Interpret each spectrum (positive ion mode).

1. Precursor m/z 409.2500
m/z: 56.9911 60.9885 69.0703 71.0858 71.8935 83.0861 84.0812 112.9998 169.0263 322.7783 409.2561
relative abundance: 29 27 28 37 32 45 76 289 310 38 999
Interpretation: By mass alone: 84.0812 C5H10N+, 83.0861 C6H11+, 71.0858 C5H11+, 69.0703 C5H9+. tR 6.1 min.

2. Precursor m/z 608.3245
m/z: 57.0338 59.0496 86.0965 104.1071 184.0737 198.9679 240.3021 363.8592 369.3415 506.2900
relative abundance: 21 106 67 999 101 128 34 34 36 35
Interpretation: By mass alone: 104.1071 C5H14NO+, 86.0965 C5H12N+, 59.0496 C3H7O+. tR 6.7 min.

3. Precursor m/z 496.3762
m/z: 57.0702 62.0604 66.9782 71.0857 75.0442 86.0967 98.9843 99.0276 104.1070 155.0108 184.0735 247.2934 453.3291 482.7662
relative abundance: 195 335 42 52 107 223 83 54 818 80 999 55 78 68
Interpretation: A weak lead: LPC O-17:0, C25H54NO6P, [M+H]+. Confidence 0.58. tR 7.5 min.

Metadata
Organism: Mus musculus
Instrument: Q Exactive
Study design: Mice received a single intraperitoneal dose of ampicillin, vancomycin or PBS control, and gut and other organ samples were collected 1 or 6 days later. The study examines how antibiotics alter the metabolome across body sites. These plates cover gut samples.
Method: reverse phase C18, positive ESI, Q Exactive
Extract: methanol-water (1:1)
Material: jejunum
Data set: ABX 3D Mouse Plates 1-16
MassIVE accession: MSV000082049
